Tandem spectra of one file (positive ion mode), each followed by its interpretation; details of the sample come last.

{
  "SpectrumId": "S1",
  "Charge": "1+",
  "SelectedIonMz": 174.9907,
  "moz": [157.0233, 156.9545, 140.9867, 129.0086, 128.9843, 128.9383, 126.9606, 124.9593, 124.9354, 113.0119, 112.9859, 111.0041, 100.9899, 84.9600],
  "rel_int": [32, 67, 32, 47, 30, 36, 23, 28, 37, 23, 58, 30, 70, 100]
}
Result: Reads as inorganic or metal-containing ion. RT 4.7 min.

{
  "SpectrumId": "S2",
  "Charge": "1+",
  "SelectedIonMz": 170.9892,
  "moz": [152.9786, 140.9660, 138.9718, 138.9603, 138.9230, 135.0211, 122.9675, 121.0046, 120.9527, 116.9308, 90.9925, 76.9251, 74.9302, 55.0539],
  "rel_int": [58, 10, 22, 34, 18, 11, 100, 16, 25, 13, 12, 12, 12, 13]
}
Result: Reads as inorganic or metal-containing ion. RT 4.0 min.

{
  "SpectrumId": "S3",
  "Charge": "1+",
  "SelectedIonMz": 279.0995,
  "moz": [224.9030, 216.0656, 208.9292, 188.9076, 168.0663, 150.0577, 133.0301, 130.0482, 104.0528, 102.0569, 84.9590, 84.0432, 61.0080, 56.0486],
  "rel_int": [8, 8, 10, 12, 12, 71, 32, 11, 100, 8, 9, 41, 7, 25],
  "assignment": ["", "", "", "", "", "C5H12NO2S+ from *NC(CCSC)C(=O)O", "", "", "C4H10NS+ loss of C6H9NO5", "", "", "C4H6NO+ loss of C6H13NO4S", "", "C3H6N+"]
}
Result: [M+H]+ of C10H18N2O5S, probably gamma-Glutamylmethionine, CSCCC(NC(=O)CCC(N)C(=O)O)C(=O)O. Class: Carboxylic acids and derivatives. A better scan would help confirm this. RT 4.1 min.
Chance of each structure for C10H18N2O5S [M+H]+: gamma-Glutamylmethionine, CSCCC(NC(=O)CCC(N)C(=O)O)C(=O)O (0.73) | other (0.27)

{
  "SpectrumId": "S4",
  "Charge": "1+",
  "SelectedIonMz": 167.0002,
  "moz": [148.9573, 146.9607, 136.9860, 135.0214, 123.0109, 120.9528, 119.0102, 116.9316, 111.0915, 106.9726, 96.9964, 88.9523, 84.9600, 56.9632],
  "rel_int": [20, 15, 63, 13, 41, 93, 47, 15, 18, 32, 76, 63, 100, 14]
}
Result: Reads as inorganic or metal-containing ion. RT 5.0 min.

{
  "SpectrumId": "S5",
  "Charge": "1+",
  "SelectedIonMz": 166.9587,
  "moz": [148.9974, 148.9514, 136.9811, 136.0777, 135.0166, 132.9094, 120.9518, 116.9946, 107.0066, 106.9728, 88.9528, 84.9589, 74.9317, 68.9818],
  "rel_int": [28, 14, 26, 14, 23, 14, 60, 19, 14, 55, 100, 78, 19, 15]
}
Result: Reads as inorganic or metal-containing ion. RT 4.8 min.

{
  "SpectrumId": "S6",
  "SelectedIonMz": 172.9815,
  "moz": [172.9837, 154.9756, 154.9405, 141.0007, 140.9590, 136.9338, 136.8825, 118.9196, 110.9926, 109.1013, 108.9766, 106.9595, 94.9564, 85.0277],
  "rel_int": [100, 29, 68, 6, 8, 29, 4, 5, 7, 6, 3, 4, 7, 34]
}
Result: Reads as inorganic or metal-containing ion. RT 4.3 min.

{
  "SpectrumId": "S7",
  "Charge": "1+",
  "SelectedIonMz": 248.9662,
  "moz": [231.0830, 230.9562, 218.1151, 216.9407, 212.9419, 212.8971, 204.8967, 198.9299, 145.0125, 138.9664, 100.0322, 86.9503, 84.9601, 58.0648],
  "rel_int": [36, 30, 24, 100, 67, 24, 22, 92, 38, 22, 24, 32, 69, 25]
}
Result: Reads as inorganic or metal-containing ion. RT 4.7 min.

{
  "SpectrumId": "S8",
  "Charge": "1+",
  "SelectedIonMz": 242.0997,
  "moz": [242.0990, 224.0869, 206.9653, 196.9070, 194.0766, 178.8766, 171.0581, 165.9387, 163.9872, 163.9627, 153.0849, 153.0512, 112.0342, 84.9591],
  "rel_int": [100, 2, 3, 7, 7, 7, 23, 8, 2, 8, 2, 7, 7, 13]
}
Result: Tentative composition C9H17NNaO5+. RT 4.8 min.

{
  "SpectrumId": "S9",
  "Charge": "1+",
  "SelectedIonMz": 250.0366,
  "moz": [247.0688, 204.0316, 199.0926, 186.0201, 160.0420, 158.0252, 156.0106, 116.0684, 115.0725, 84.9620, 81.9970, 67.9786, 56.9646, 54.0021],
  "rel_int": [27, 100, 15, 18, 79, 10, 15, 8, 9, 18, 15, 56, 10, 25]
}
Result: Mass differences fit CH2O2 to 204.0316, CH2O2 + H2O to 186.0201. RT 4.2 min.

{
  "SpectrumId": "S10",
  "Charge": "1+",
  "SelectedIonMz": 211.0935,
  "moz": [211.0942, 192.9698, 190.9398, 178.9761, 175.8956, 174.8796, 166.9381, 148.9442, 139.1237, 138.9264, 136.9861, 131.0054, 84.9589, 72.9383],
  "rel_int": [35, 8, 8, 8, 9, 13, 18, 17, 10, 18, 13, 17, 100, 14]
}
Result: Tentative composition C9H16NaO4+. This ion alone may not settle the call. Some main peaks are unassigned, so the spectrum may be mixed. RT 4.9 min.

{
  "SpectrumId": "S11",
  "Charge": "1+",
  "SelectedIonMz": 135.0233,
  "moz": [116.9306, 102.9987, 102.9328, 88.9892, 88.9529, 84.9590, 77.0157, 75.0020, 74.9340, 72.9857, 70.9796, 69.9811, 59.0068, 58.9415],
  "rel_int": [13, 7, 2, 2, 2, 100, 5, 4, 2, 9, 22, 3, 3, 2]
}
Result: Reads as inorganic or metal-containing ion. RT 4.9 min.

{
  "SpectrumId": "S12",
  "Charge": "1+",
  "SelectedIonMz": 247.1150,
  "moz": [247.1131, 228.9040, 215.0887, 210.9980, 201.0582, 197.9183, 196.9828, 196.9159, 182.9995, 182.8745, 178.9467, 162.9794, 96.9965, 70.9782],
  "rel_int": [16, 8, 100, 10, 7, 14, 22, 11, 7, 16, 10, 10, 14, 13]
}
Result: Mass differences fit CH4O to 215.0887. RT 4.8 min.

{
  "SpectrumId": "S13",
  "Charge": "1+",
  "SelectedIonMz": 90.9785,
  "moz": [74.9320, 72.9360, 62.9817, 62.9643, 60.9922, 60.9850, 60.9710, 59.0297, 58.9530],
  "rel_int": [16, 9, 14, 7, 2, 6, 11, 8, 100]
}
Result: Reads as inorganic or metal-containing ion. RT 5.3 min.

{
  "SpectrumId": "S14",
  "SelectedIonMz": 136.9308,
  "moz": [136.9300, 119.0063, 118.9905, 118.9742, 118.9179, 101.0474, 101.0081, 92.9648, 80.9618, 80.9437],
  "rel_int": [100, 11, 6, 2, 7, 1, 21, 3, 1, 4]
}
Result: Reads as inorganic or metal-containing ion. A better scan would help confirm this. RT 4.2 min.

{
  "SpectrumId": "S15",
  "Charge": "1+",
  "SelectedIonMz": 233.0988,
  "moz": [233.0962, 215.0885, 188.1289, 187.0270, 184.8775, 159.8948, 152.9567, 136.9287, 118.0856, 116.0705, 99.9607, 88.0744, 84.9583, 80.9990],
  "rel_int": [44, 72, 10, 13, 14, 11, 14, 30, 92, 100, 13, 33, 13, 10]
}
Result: Mass differences fit H2O to 215.0885. RT 4.0 min.

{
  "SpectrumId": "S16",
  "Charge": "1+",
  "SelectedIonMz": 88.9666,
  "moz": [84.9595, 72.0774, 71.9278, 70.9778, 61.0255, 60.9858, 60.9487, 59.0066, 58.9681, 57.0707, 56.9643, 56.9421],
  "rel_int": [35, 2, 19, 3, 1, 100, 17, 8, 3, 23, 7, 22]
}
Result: Reads as inorganic or metal-containing ion. RT 4.3 min.

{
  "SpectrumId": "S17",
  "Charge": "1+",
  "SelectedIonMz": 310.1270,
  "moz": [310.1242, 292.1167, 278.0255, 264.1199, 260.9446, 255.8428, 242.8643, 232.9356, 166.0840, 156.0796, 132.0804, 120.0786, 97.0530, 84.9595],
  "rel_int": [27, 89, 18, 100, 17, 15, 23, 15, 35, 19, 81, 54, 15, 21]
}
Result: Tentative composition C15H20NO6+. RT 4.4 min.

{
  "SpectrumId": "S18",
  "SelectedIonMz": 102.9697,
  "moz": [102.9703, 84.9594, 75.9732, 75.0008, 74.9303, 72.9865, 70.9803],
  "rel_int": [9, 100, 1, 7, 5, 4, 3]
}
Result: Reads as inorganic or metal-containing ion. RT 4.3 min.

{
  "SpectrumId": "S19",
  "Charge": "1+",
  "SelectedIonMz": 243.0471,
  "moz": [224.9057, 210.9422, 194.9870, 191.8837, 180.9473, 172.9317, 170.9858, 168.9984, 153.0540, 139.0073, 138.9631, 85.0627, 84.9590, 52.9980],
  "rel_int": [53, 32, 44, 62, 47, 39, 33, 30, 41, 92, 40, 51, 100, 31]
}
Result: Reads as inorganic or metal-containing ion. RT 5.4 min.

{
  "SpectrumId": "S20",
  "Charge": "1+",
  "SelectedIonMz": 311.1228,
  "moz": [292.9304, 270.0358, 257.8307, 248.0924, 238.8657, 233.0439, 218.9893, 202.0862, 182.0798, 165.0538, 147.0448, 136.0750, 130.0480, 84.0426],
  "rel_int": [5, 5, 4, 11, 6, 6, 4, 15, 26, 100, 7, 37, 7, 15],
  "assignment": ["", "", "", "", "", "C12H9O5+ loss of C2H10N2O", "", "C12H12NO2+ loss of C2H7NO4", "C9H12NO3+ loss of C5H7NO3", "C9H9O3+ loss of C5H10N2O3", "", "C8H10NO+ loss of C6H9NO5", "", ""]
}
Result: [M+H]+ of C14H18N2O6; a weak lead is Glutamyltyrosine, NC(CCC(=O)NC(Cc1ccc(O)cc1)C(=O)O)C(=O)O or something close to it. A better scan would help confirm this. RT 4.6 min.
Chance of each structure for C14H18N2O6 [M+H]+: Glutamyltyrosine, NC(CCC(=O)NC(Cc1ccc(O)cc1)C(=O)O)C(=O)O (0.46) | alpha-Glutamyl-Tyrosine, NC(CCC(=O)O)C(=O)NC(Cc1ccc(O)cc1)C(=O)O (0.05) | other (0.49)

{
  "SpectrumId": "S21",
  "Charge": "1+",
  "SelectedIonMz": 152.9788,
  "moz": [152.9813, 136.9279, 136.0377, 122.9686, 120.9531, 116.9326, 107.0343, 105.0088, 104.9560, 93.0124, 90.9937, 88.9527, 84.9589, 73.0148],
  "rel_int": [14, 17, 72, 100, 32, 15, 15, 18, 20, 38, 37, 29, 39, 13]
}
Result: Reads as inorganic or metal-containing ion. A better scan would help confirm this. RT 4.0 min.

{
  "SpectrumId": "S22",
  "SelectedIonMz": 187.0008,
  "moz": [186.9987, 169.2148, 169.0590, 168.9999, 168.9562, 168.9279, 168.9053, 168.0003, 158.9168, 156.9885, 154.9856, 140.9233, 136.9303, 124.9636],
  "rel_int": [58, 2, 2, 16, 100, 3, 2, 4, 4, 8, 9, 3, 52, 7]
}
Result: Reads as inorganic or metal-containing ion. RT 4.4 min.

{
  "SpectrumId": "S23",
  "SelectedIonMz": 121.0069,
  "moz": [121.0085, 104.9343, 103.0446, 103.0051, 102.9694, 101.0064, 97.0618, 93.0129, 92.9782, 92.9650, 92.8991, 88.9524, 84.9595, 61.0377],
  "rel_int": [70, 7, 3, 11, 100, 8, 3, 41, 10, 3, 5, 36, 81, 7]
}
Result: Reads as inorganic or metal-containing ion. RT 4.8 min.

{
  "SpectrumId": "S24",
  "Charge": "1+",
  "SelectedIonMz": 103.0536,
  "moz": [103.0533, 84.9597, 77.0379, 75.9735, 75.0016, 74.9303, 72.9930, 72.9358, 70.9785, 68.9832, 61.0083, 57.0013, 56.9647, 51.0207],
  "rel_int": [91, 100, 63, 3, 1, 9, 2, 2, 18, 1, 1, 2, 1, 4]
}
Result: The ion is C8H7+. Possibly formed in the source. RT 4.2 min.

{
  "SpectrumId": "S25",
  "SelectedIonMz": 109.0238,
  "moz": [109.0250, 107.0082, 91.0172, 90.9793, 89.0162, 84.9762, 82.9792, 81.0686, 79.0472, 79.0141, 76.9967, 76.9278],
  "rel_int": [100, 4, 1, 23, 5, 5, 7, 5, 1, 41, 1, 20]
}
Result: Mass differences fit CH2O to 79.0141. RT 5.0 min.

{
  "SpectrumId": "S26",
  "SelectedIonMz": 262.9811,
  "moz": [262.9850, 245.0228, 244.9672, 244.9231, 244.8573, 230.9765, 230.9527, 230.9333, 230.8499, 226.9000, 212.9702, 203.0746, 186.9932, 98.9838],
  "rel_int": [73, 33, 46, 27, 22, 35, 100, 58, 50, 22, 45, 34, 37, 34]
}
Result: Reads as inorganic or metal-containing ion. RT 5.2 min.

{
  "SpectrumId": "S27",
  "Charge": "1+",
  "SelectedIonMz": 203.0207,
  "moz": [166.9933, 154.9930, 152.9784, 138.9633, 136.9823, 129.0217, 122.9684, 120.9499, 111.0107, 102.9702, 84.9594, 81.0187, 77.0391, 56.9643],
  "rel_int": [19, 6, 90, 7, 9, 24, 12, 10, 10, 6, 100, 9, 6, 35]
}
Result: Reads as inorganic or metal-containing ion. RT 5.3 min.

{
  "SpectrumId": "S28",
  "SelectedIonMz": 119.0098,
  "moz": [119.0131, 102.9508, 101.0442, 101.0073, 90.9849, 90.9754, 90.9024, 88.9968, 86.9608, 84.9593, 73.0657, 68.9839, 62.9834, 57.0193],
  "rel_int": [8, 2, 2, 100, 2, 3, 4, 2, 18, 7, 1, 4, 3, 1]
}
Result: Reads as inorganic or metal-containing ion. A better scan would help confirm this. RT 4.8 min.

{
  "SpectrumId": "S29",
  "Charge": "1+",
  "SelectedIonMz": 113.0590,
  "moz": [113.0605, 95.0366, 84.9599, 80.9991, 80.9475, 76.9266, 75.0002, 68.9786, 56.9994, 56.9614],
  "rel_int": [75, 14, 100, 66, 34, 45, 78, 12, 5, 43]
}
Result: The ion is C6H9O2+. A better scan would help confirm this. Some main peaks are unassigned, so the spectrum may be mixed. RT 5.4 min.

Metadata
Source: Mus musculus
Acquired on: 6545 Q-TOF LC/MS
Material: bronchoalveolar lavage fluid
Latitude and longitude as deposited: 40.00 N, 83.02 W
Treatment: sham (no EV treatment)
Health: ARDS model
Extract: chloroform-methanol-water (1:3:1)
Title: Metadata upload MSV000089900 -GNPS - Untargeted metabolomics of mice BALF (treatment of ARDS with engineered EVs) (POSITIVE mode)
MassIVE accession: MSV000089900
